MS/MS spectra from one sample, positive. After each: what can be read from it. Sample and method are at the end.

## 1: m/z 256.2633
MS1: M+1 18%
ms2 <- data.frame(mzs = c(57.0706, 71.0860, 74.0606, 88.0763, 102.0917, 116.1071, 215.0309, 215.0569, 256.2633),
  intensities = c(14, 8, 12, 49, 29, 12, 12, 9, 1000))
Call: Likely Palmitamide, CCCCCCCCCCCCCCCC(N)=O or a close isomer (C16H33NO, [M+H]+). Elutes at 4.6 min.
Ranked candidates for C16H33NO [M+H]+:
Palmitamide, CCCCCCCCCCCCCCCC(N)=O (0.84)
not listed (0.16)
Annotated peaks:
m/z 57.0706 C4H9+
m/z 71.0860 C5H11+
m/z 74.0606 C3H8NO+
m/z 88.0763 C4H10NO+
m/z 102.0917 C5H12NO+
m/z 116.1071 C6H14NO+
m/z 256.2633 C16H34NO+ precursor

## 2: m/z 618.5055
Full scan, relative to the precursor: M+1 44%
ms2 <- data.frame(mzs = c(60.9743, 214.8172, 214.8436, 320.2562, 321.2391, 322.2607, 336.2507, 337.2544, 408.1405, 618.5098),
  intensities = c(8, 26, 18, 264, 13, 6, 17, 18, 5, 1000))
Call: Ranked ion formulas (unconfirmed): C33H68N3O7+ (score 0.10, explains 68%). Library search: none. Elutes at 5.6 min.

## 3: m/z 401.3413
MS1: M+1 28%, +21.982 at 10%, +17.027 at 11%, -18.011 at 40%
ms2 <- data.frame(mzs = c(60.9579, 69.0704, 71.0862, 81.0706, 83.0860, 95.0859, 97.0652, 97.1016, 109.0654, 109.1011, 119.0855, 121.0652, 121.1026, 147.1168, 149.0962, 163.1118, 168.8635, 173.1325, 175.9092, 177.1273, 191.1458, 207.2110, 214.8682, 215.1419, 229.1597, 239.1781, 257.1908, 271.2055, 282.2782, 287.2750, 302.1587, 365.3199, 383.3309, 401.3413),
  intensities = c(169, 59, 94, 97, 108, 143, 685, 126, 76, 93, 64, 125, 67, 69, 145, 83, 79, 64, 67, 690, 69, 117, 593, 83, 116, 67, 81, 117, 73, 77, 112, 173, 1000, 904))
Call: Ion C27H45O2+, likely [M+H]+ of C27H44O2; structure open. Class: Steroids and steroid derivatives. Elutes at 5.9 min.
Ranked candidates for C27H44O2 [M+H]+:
7-alpha-hydroxy-4-cholesten-3-one, CC(C)CCCC(C)C1CCC2C3C(O)CC4=CC(=O)CCC4(C)C3CCC12C (0.30)
CC(C)CCCC(C)C1CCC2C3CC(O)C4=CC(O)=CCC4(C)C3CCC12C (0.18)
CC(CO)CCCC(C)C(C)C1(C)CCC2C(=CCC3=CC(=O)CCC32C)C1C (0.14)
CC(C)CCCC(C)C1CC(O)C2C3CC=C4CC(=O)CCC4(C)C3CCC12C (0.11)
not listed (0.27)
Annotated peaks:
m/z 69.0704 C5H9+
m/z 71.0862 C5H11+
m/z 81.0706 C6H9+
m/z 83.0860 C6H11+
m/z 95.0859 C7H11+
m/z 97.0652 C6H9O+
m/z 97.1016 C7H13+
m/z 109.0654 C7H9O+
m/z 109.1011 C8H13+
m/z 119.0855 C9H11+
m/z 121.0652 C8H9O+
m/z 121.1026 C9H13+
m/z 147.1168 C11H15+
m/z 149.0962 C10H13O+
m/z 163.1118 C11H15O+
m/z 173.1325 C13H17+
m/z 177.1273 C12H17O+
m/z 207.2110 C15H27+
m/z 229.1597 C16H21O+
m/z 257.1908 C18H25O+
m/z 271.2055 C19H27O+
m/z 287.2750 C21H35+
m/z 383.3309 C27H43O+ (H2O lost)
m/z 401.3413 C27H45O2+ precursor

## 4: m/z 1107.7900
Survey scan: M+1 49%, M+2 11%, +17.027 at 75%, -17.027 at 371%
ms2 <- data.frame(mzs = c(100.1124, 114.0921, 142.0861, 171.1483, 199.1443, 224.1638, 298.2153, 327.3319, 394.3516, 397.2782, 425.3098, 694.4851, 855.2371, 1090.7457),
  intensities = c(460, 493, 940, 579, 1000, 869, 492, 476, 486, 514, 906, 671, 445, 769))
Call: Best ion formula, uncertain: C55H103N12O11+. Another ion of the same compound would help confirm this. Elutes at 6.0 min.
Annotated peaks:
m/z 100.1124 C6H14N+
m/z 114.0921 C6H12NO+
m/z 142.0861 C7H12NO2+
m/z 199.1443 C10H19N2O2+
m/z 224.1638 C11H20N4O+•
m/z 394.3516 C17H44N7O3+

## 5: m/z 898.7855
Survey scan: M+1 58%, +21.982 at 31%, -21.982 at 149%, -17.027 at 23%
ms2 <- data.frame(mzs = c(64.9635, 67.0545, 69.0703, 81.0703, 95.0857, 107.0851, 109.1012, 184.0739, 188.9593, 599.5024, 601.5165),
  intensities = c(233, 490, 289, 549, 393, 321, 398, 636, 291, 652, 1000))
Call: Fragments with one fitting formula: 109.1012 C8H13+, 95.0857 C7H11+, 81.0703 C6H9+, 69.0703 C5H9+, 67.0545 C5H7+. No confident formula. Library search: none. Elutes at 6.1 min.

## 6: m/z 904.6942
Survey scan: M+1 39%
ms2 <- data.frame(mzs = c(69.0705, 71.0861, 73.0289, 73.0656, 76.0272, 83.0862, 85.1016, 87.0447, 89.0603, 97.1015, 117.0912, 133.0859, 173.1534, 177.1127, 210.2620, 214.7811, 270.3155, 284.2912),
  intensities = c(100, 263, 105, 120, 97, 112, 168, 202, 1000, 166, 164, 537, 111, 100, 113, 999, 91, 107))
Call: Ion C46H98NO15+, likely [M+NH4]+ of C46H94O15; structure open. Class: Organooxygen compounds. Elutes at 6.8 min.
Ranked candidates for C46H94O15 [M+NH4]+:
CCCCCCCCCCCCCCCCCCOCCOCCOCCOCCOCCOCCOCCOCCOCCOCCOCCOCCOCCOCCO (0.49)
not listed (0.51)
Annotated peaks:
m/z 69.0705 C5H9+
m/z 71.0861 C5H11+
m/z 73.0289 C3H5O2+
m/z 73.0656 C4H9O+
m/z 83.0862 C6H11+
m/z 85.1016 C6H13+
m/z 87.0447 C4H7O2+
m/z 89.0603 C4H9O2+
m/z 97.1015 C7H13+
m/z 117.0912 C6H13O2+
m/z 133.0859 C6H13O3+
m/z 173.1534 C10H21O2+
m/z 177.1127 C8H17O4+
m/z 270.3155 C18H40N+

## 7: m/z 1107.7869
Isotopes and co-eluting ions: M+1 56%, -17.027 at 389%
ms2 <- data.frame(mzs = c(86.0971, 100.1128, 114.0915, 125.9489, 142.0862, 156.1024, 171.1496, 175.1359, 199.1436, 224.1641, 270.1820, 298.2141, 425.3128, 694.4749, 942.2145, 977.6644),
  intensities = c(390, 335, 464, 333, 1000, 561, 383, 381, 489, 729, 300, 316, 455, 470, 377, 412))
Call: Best ion formula, uncertain: C55H103N12O11+. Another ion of the same compound would help confirm this. Elutes at 7.0 min.
Annotated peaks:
m/z 86.0971 C5H12N+
m/z 100.1128 C6H14N+
m/z 114.0915 C6H12NO+
m/z 142.0862 C7H12NO2+
m/z 156.1024 C8H14NO2+
m/z 171.1496 C9H19N2O+
m/z 175.1359 C12H17N+•
m/z 224.1641 C11H20N4O+•
m/z 270.1820 C13H24N3O3+
m/z 298.2141 C15H28N3O3+
m/z 977.6644 C50H89N8O11+

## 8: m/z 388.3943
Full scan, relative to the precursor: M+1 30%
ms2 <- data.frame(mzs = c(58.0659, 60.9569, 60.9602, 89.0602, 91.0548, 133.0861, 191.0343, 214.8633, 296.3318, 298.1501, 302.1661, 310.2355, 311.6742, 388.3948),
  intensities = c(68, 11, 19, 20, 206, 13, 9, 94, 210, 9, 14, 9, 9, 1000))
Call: Fragments with one fitting formula: 133.0861 C6H13O3+, 91.0548 C7H7+, 89.0602 C4H9O2+, 58.0659 C3H8N+. Commonly read as 91.0548 (benzyl or tropylium), though other structures fit. No confident formula. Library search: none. Elutes at 7.1 min.

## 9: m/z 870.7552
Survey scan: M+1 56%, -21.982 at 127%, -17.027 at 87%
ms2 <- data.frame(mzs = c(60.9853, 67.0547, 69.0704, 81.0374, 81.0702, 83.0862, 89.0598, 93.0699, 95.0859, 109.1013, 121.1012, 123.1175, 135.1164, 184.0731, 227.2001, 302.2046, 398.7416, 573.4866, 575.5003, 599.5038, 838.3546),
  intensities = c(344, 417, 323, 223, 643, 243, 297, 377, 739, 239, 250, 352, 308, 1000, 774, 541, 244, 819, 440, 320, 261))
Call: Fragments with one fitting formula: 123.1175 C9H15+, 121.1012 C9H13+, 109.1013 C8H13+, 95.0859 C7H11+, 93.0699 C7H9+, 89.0598 C4H9O2+, 83.0862 C6H11+, 81.0702 C6H9+, 69.0704 C5H9+, 67.0547 C5H7+. Commonly read as 89.0598 (polyethylene glycol unit), though other structures fit. No confident formula. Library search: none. Elutes at 7.5 min.

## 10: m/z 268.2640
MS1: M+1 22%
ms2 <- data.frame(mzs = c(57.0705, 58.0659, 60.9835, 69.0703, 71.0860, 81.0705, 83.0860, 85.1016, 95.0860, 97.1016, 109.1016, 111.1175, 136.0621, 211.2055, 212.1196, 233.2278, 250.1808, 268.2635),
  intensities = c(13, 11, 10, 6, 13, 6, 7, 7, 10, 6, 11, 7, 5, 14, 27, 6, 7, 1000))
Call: Composition C17H34NO+; not identified further. Elutes at 7.7 min.
Annotated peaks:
m/z 57.0705 C4H9+
m/z 58.0659 C3H8N+
m/z 69.0703 C5H9+
m/z 71.0860 C5H11+
m/z 81.0705 C6H9+
m/z 83.0860 C6H11+
m/z 85.1016 C6H13+
m/z 95.0860 C7H11+
m/z 97.1016 C7H13+
m/z 109.1016 C8H13+
m/z 111.1175 C8H15+
m/z 211.2055 C14H27O+ (C3H7N lost)
m/z 233.2278 C17H29+ (H2O + NH3 lost)
m/z 268.2635 C17H34NO+ precursor

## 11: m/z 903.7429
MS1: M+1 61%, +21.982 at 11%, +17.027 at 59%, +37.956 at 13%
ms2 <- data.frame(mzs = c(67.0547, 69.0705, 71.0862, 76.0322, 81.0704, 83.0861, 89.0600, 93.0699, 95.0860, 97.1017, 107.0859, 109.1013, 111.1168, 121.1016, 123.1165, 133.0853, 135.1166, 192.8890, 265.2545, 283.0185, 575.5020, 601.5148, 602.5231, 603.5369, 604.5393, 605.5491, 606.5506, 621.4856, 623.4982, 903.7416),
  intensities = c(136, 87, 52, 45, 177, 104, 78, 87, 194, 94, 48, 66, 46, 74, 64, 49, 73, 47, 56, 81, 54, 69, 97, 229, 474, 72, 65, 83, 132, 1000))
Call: Best ion formula, uncertain: C57H100NaO6+. Elutes at 7.7 min.
Annotated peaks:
m/z 67.0547 C5H7+
m/z 69.0705 C5H9+
m/z 71.0862 C5H11+
m/z 81.0704 C6H9+
m/z 83.0861 C6H11+
m/z 93.0699 C7H9+
m/z 95.0860 C7H11+
m/z 97.1017 C7H13+
m/z 107.0859 C8H11+
m/z 109.1013 C8H13+
m/z 111.1168 C8H15+
m/z 121.1016 C9H13+
m/z 123.1165 C9H15+
m/z 135.1166 C10H15+
m/z 265.2545 C18H33O+
m/z 575.5020 C35H68NaO4+
m/z 605.5491 C37H74NaO4+
m/z 621.4856 C39H66NaO4+
m/z 903.7416 C57H100NaO6+ precursor

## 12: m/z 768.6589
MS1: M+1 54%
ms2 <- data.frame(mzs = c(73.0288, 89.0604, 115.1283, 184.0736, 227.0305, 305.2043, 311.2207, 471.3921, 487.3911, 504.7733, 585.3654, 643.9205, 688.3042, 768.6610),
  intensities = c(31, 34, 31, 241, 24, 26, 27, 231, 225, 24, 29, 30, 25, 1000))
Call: Fragments with one fitting formula: 89.0604 C4H9O2+, 73.0288 C3H5O2+. No confident formula. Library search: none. Elutes at 7.9 min.

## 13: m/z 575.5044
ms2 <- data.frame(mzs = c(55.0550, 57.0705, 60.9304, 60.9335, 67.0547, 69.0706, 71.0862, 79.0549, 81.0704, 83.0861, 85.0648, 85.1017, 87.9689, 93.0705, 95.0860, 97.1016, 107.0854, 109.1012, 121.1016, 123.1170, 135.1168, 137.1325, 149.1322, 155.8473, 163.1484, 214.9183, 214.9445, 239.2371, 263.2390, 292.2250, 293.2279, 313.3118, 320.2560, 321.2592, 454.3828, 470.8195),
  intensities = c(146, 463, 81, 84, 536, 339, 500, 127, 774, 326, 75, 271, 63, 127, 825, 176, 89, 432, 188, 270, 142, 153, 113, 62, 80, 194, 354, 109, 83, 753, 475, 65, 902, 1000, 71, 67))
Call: Best ion formula, uncertain: C37H67O4+. The call may need more than this one scan. The spectrum may be mixed. Elutes at 8.1 min.
Annotated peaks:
m/z 55.0550 C4H7+
m/z 57.0705 C4H9+
m/z 67.0547 C5H7+
m/z 69.0706 C5H9+
m/z 71.0862 C5H11+
m/z 79.0549 C6H7+
m/z 81.0704 C6H9+
m/z 83.0861 C6H11+
m/z 85.0648 C5H9O+
m/z 85.1017 C6H13+
m/z 93.0705 C7H9+
m/z 95.0860 C7H11+
m/z 97.1016 C7H13+
m/z 107.0854 C8H11+
m/z 109.1012 C8H13+
m/z 121.1016 C9H13+
m/z 123.1170 C9H15+
m/z 135.1168 C10H15+
m/z 137.1325 C10H17+
m/z 149.1322 C11H17+
m/z 163.1484 C12H19+
m/z 239.2371 C16H31O+
m/z 263.2390 C18H31O+
m/z 293.2279 C22H29+
m/z 313.3118 C20H41O2+

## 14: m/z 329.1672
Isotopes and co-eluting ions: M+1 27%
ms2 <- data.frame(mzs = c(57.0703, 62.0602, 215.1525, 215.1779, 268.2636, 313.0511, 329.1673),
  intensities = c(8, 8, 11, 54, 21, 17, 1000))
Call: Fragments with one fitting formula: 62.0602 C2H8NO+, 57.0703 C4H9+. No confident formula. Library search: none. Elutes at 8.2 min.

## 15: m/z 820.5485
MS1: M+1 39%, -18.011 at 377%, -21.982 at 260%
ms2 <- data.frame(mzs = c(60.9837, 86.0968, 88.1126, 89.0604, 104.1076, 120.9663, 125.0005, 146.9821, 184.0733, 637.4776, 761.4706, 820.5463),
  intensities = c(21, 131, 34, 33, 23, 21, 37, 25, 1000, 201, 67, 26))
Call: Probably PC 38:7;O, C46H78NO9P, as [M+H]+. Elutes at 8.3 min.
Annotated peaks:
m/z 86.0968 C5H12N+
m/z 184.0733 C5H15NO4P+
m/z 637.4776 C41H66O3P+
m/z 820.5463 C46H79NO9P+ precursor

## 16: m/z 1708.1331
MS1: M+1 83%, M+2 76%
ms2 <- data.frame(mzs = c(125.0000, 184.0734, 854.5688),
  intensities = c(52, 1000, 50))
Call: Probably PC 42:10, C50H80NO8P, as [2M+H]+. Another ion of the same compound would help confirm this. Elutes at 8.6 min.
Annotated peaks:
m/z 125.0000 C2H6O4P+
m/z 184.0734 C5H15NO4P+

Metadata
Organism: Mus musculus
Acquired on: Thermo Q Exactive HF-X Orbitrap
Study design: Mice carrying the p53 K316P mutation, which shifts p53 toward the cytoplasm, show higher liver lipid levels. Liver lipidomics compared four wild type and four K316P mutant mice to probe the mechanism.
Sample metadata: material: liver; method: reversed phase C18 lipidomics, positive/negative switching; strain: C57BL/6J; extract: water/methanol/MTBE liquid-liquid partition; genotype: p53 K316P mutant
Project: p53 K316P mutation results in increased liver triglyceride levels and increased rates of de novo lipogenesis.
